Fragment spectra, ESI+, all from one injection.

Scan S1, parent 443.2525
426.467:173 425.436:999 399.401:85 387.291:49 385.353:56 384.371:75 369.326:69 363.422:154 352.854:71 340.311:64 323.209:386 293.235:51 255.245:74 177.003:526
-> Composition C21H41NaO6P+; not identified further. This scan alone may not settle the call. Some main peaks are unassigned, so the spectrum may be mixed. Retention time: 1354 s.

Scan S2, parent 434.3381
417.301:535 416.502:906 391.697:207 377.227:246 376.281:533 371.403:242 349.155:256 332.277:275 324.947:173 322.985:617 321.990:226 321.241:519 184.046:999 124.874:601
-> Composition C23H49NO4P+; not identified further. This scan alone may not settle the call. Retention time: 1318 s.

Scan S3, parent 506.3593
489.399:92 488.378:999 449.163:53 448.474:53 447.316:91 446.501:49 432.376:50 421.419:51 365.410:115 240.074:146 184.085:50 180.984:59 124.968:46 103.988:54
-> Tentative composition C26H53NO6P+. Retention time: 1351 s.

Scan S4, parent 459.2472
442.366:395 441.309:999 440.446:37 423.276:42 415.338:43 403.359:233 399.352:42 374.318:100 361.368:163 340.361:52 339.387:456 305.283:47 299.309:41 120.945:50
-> Composition C21H41NaO7P+; not identified further. This scan alone may not settle the call. Some main peaks are unassigned, so the spectrum may be mixed. Retention time: 1220 s.

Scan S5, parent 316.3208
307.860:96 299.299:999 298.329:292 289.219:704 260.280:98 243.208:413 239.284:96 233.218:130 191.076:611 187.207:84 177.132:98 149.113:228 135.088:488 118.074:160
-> Tentative composition C19H42NO2+. Some main peaks are unassigned, so the spectrum may be mixed. Retention time: 1195 s.

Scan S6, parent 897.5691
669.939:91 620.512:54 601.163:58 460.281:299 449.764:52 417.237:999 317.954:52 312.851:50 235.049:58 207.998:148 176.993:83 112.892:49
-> A weak lead: LPE O-16:1, C21H44NO6P, [2M+Na]+. This ion alone may not settle the call. Retention time: 1297 s.
Peaks: m/z 620.512 C36H72NNaO3P+; m/z 207.998 C3H8NNaO6P+; m/z 176.993 C3H7NaO5P+

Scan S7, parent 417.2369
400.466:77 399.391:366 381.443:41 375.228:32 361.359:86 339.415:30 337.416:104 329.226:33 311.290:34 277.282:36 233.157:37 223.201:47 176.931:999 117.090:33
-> Composition C19H39NaO6P+; not identified further. This scan alone may not settle the call. Some main peaks are unassigned, so the spectrum may be mixed. Retention time: 1299 s.

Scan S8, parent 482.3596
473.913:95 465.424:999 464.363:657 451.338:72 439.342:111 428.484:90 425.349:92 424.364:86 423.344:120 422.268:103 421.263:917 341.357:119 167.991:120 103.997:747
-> Composition C24H53NO6P+; not identified further. This scan alone may not settle the call. Some main peaks are unassigned, so the spectrum may be mixed. Retention time: 1355 s.

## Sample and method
Sample origin: Homo sapiens
Mass spectrometer: LTQ Orbitrap Velos
Sample: method: lipidomics, positive mode; treatment: mock infection; time: 0 hours; material: Calu-3 2B4 cells
Dataset: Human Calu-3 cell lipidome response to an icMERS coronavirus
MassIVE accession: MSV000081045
